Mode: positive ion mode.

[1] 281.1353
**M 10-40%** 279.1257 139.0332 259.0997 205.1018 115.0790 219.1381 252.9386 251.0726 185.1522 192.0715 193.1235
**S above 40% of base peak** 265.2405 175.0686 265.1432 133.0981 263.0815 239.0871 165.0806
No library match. Formula: undetermined. Mass differences fit C3H6 to 239.0871. Eluted at 2.8 min.

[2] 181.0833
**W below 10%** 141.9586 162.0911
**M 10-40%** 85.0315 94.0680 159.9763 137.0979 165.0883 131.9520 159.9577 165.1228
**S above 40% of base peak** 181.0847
Ion formula probably C10H13O3+. This scan alone may not settle the call. Eluted at 2.8 min.

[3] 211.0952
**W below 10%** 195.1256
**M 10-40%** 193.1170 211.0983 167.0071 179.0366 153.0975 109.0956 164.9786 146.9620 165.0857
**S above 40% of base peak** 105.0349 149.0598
Likely 2-(2-Hydroxyethoxy)ethyl benzoate, O=C(OCCOCCO)c1ccccc1 (C11H14O4, [M+H]+). Likely class: Benzene and substituted derivatives. This scan alone may not settle the call. Confidence 0.76. Eluted at 2.8 min.
Chance of each structure for C11H14O4 [M+H]+: 2-(2-Hydroxyethoxy)ethyl benzoate, O=C(OCCOCCO)c1ccccc1: 0.76; something else: 0.24
Fragment ions: m/z 211.0983 C11H15O4+ precursor; m/z 149.0598 C9H9O2+ (*CCOC(=O)c1ccccc1); m/z 105.0349 C7H5O+ benzoyl

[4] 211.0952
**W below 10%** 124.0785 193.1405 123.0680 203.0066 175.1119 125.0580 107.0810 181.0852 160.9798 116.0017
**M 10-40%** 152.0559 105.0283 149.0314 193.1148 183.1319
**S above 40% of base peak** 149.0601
Likely 2-(2-Hydroxyethoxy)ethyl benzoate, O=C(OCCOCCO)c1ccccc1 (C11H14O4, [M+H]+). Likely class: Benzene and substituted derivatives. This scan alone may not settle the call. Confidence 0.77. Eluted at 2.8 min.
Chance of each structure for C11H14O4 [M+H]+: 2-(2-Hydroxyethoxy)ethyl benzoate, O=C(OCCOCCO)c1ccccc1: 0.77; something else: 0.23
Fragment ions: m/z 181.0852 C10H13O3+; m/z 149.0601 C9H9O2+ (*CCOC(=O)c1ccccc1); m/z 125.0580 C7H9O2+

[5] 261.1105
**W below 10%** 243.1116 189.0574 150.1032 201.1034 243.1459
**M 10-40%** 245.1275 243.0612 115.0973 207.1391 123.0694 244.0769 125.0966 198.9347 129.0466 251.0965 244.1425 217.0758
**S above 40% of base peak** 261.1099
Ion formula probably C13H18NaO4+. This ion alone may not settle the call. Eluted at 2.8 min.

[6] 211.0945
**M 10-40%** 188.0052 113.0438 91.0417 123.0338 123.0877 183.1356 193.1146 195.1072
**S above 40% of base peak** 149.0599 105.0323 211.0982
Tentatively 2-(2-Hydroxyethoxy)ethyl benzoate, O=C(OCCOCCO)c1ccccc1 (C11H14O4, [M+H]+). Eluted at 2.8 min.

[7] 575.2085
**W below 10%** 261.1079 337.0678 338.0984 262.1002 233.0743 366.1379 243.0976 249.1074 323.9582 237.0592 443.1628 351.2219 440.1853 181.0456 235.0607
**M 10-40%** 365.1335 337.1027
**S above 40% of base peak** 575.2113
Ion formula probably C27H36NaO12+. Confidence 0.81. Eluted at 2.9 min.
Fragment ions: m/z 575.2113 C27H36NaO12+ precursor; m/z 365.1335 C20H22NaO5+; m/z 337.1027 C18H18NaO5+; m/z 337.0678 C17H14NaO6+; m/z 261.1079 C13H18NaO4+; m/z 249.1074 C12H18NaO4+; m/z 243.0976 C13H16NaO3+; m/z 235.0607 C12H11O5+; m/z 181.0456 C7H10NaO4+

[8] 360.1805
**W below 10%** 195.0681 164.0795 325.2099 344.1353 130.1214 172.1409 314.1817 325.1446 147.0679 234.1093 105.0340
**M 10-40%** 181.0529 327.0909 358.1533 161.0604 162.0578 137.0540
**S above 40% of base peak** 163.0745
Ion formula probably C20H26NO5+. Confidence 0.60. Eluted at 2.9 min.
Chance of each structure for C20H22O5 [M+NH4]+: Di(propylene glycol) dibenzoate, CC(COCC(C)OC(=O)c1ccccc1)OC(=O)c1ccccc1: 0.21; something else: 0.79
Fragment ions: m/z 325.1446 C20H21O4+; m/z 163.0745 C10H11O2+; m/z 161.0604 C10H9O2+; m/z 130.1214 C7H16NO+; m/z 105.0340 C7H5O+

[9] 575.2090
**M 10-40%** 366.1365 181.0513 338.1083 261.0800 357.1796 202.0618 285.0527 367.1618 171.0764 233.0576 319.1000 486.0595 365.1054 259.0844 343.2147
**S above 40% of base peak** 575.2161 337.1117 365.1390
Ion formula probably C27H36NaO12+. This scan alone may not settle the call. Confidence 0.79. Eluted at 2.9 min.
Fragment ions: m/z 575.2161 C27H36NaO12+ precursor; m/z 343.2147 C18H31O6+; m/z 261.0800 C7H17O10+; m/z 181.0513 C9H9O4+; m/z 171.0764 C10H12NaO+

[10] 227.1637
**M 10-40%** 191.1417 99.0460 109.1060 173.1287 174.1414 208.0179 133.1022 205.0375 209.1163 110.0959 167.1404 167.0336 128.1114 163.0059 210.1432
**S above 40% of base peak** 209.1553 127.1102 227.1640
Ion formula probably C13H23O3+. Confidence 0.84. Eluted at 2.9 min.
Fragment ions: m/z 227.1640 C13H23O3+ precursor; m/z 209.1553 C13H21O2+; m/z 191.1417 C13H19O+; m/z 133.1022 C10H13+; m/z 127.1102 C8H15O+

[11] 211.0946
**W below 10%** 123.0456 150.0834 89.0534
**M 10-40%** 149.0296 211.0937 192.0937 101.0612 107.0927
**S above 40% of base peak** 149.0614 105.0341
Tentatively 2-(2-Hydroxyethoxy)ethyl benzoate, O=C(OCCOCCO)c1ccccc1 (C11H14O4, [M+H]+). This scan alone may not settle the call. Confidence 0.66. Eluted at 3.0 min.
Chance of each structure for C11H14O4 [M+H]+: 2-(2-Hydroxyethoxy)ethyl benzoate, O=C(OCCOCCO)c1ccccc1: 0.66; something else: 0.34
Fragment ions: m/z 149.0614 C9H9O2+; m/z 123.0456 C7H7O2+; m/z 105.0341 C7H5O+; m/z 101.0612 C5H9O2+

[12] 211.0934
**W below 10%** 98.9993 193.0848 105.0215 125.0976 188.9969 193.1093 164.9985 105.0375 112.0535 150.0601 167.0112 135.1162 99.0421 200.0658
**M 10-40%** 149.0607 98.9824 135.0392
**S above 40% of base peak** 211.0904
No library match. Formula: undetermined. Mass differences fit H2O to 193.0848. Low-mass fragments fit 125.0976 C8H13O+. Eluted at 3.2 min.

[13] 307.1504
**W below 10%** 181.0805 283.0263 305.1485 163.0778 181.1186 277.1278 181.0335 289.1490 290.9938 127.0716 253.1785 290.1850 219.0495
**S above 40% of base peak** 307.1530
Ion formula probably C15H24NaO5+. This ion alone may not settle the call. Eluted at 3.2 min.

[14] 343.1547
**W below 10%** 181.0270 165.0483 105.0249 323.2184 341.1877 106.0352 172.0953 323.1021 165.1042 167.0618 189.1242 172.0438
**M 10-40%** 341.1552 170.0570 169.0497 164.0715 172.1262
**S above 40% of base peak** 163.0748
Likely Di(propylene glycol) dibenzoate, CC(COCC(C)OC(=O)c1ccccc1)OC(=O)c1ccccc1 (C20H22O5, [M+H]+). This scan alone may not settle the call. Confidence 0.74. Eluted at 3.2 min.
Chance of each structure for C20H22O5 [M+H]+: Di(propylene glycol) dibenzoate, CC(COCC(C)OC(=O)c1ccccc1)OC(=O)c1ccccc1: 0.74; 2-(2-benzoyloxypropoxy)propyl benzoate, CC(COC(=O)c1ccccc1)OCC(C)OC(=O)c1ccccc1: 0.05; something else: 0.21
Fragment ions: m/z 169.0497 C8H9O4+; m/z 163.0748 C10H11O2+ (*CC(C)OC(=O)c1ccccc1)

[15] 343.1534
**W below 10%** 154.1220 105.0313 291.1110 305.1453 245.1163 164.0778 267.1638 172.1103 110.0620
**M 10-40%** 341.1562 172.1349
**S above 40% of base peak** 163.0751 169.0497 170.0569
Likely Di(propylene glycol) dibenzoate, CC(COCC(C)OC(=O)c1ccccc1)OC(=O)c1ccccc1 (C20H22O5, [M+H]+). Confidence 0.79. Eluted at 3.2 min.
Chance of each structure for C20H22O5 [M+H]+: Di(propylene glycol) dibenzoate, CC(COCC(C)OC(=O)c1ccccc1)OC(=O)c1ccccc1: 0.79; something else: 0.21
Fragment ions: m/z 245.1163 C15H17O3+; m/z 169.0497 C8H9O4+; m/z 163.0751 C10H11O2+ (*CC(C)OC(=O)c1ccccc1)

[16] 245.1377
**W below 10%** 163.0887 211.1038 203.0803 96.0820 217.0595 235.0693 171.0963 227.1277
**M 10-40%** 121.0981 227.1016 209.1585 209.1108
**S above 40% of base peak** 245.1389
The ion is C12H21O5+. This scan alone may not settle the call. Eluted at 3.2 min.

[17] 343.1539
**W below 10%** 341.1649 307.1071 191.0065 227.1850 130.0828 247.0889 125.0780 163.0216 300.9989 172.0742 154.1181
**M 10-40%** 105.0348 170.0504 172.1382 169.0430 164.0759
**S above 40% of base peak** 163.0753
Tentatively Di(propylene glycol) dibenzoate, CC(COCC(C)OC(=O)c1ccccc1)OC(=O)c1ccccc1 (C20H22O5, [M+H]+). Confidence 0.52. Eluted at 3.2 min.
Chance of each structure for C20H22O5 [M+H]+: Di(propylene glycol) dibenzoate, CC(COCC(C)OC(=O)c1ccccc1)OC(=O)c1ccccc1: 0.52; 2-(2-benzoyloxypropoxy)propyl benzoate, CC(COC(=O)c1ccccc1)OCC(C)OC(=O)c1ccccc1: 0.11; 3-(3-benzoyloxypropoxy)propyl benzoate, O=C(OCCCOCCCOC(=O)c1ccccc1)c1ccccc1: 0.05; something else: 0.32
Fragment ions: m/z 163.0753 C10H11O2+; m/z 105.0348 C7H5O+

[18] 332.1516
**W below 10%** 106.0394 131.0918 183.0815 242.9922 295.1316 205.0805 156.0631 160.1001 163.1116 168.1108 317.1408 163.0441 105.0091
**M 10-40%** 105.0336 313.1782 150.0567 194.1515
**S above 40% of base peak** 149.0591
The ion is C18H22NO5+. This scan alone may not settle the call. Confidence 0.95. Eluted at 3.2 min.
Chance of each structure for C18H18O5 [M+NH4]+: Diethylene glycol dibenzoate, O=C(OCCOCCOC(=O)c1ccccc1)c1ccccc1: 0.30; something else: 0.70
Fragment ions: m/z 183.0815 C13H11O+; m/z 163.1116 C11H15O+; m/z 150.0567 C8H8NO2+; m/z 149.0591 C9H9O2+; m/z 105.0336 C7H5O+

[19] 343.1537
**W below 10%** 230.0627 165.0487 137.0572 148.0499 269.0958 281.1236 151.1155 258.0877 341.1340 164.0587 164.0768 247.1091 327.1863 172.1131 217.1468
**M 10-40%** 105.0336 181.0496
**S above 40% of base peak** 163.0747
Tentatively Di(propylene glycol) dibenzoate, CC(COCC(C)OC(=O)c1ccccc1)OC(=O)c1ccccc1 (C20H22O5, [M+H]+). Likely class: Benzene and substituted derivatives. Confidence 0.60. Eluted at 3.2 min.
Chance of each structure for C20H22O5 [M+H]+: Di(propylene glycol) dibenzoate, CC(COCC(C)OC(=O)c1ccccc1)OC(=O)c1ccccc1: 0.60; 2-(2-benzoyloxypropoxy)propyl benzoate, CC(COC(=O)c1ccccc1)OCC(C)OC(=O)c1ccccc1: 0.08; 3-(3-benzoyloxypropoxy)propyl benzoate, O=C(OCCCOCCCOC(=O)c1ccccc1)c1ccccc1: 0.06; something else: 0.26
Fragment ions: m/z 181.0496 C9H9O4+; m/z 163.0747 C10H11O2+; m/z 105.0336 C7H5O+

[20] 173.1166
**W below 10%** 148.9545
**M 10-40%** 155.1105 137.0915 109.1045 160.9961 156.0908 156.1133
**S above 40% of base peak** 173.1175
The ion is C9H17O3+. This scan alone may not settle the call. Eluted at 3.3 min.

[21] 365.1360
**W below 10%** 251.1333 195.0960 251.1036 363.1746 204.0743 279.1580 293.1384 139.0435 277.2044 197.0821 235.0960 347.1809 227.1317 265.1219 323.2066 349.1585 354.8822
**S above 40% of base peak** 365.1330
The ion is C20H22NaO5+. This ion alone may not settle the call. Eluted at 3.4 min.

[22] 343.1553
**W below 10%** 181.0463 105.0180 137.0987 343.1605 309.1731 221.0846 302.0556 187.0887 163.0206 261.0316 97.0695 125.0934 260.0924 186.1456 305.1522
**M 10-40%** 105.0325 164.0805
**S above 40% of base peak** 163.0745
[M+H]+ of C20H22O5; probably Di(propylene glycol) dibenzoate, CC(COCC(C)OC(=O)c1ccccc1)OC(=O)c1ccccc1 or a near isomer. Confidence 0.75. Eluted at 3.4 min.
Chance of each structure for C20H22O5 [M+H]+: Di(propylene glycol) dibenzoate, CC(COCC(C)OC(=O)c1ccccc1)OC(=O)c1ccccc1: 0.43; something else: 0.57
Fragment ions: m/z 163.0745 C10H11O2+; m/z 105.0325 C7H5O+; m/z 105.0180 C3H5O4+

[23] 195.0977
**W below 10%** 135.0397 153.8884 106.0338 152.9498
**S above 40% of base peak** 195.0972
Ion formula probably C9H16NaO3+. This scan alone may not settle the call. Eluted at 3.4 min.

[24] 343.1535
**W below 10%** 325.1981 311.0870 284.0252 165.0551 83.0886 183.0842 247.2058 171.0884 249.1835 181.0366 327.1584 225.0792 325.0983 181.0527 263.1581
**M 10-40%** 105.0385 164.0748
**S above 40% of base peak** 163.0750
Tentatively Di(propylene glycol) dibenzoate, CC(COCC(C)OC(=O)c1ccccc1)OC(=O)c1ccccc1 (C20H22O5, [M+H]+). Likely class: Benzene and substituted derivatives. Confidence 0.58. Eluted at 3.4 min.
Chance of each structure for C20H22O5 [M+H]+: Di(propylene glycol) dibenzoate, CC(COCC(C)OC(=O)c1ccccc1)OC(=O)c1ccccc1: 0.58; 2-(2-benzoyloxypropoxy)propyl benzoate, CC(COC(=O)c1ccccc1)OCC(C)OC(=O)c1ccccc1: 0.08; 3-(3-benzoyloxypropoxy)propyl benzoate, O=C(OCCCOCCCOC(=O)c1ccccc1)c1ccccc1: 0.07; something else: 0.27
Fragment ions: m/z 165.0551 C9H9O3+; m/z 163.0750 C10H11O2+

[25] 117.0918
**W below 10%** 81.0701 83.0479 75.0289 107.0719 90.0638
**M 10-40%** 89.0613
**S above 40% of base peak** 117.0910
Likely formula C6H12O2 ([M+H]+, ion C6H13O2+). Confidence 0.73. Eluted at 3.4 min.
Chance of each structure for C6H12O2 [M+H]+: ethyl butanoate, CCCC(=O)OCC: 0.30; CCC(C)CC(=O)O: 0.05; 1-(2-methyloxetan-2-yl)ethanol, CC(O)C1(C)CCO1: 0.04; 3,3-dimethylbutyric acid, CC(C)(C)CC(=O)O: 0.04; something else: 0.57
Fragment ions: m/z 117.0910 C6H13O2+ precursor; m/z 89.0613 C4H9O2+; m/z 83.0479 C5H7O+; m/z 81.0701 C6H9+

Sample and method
Sample origin: Homo sapiens
Acquired on: maXis
Sample: treatment: decomposition of donor body outdoors; method: reverse phase C18, positive ESI, maXis II; clinical group: deceased; extract: 80% methanol; material: skin swab
Study: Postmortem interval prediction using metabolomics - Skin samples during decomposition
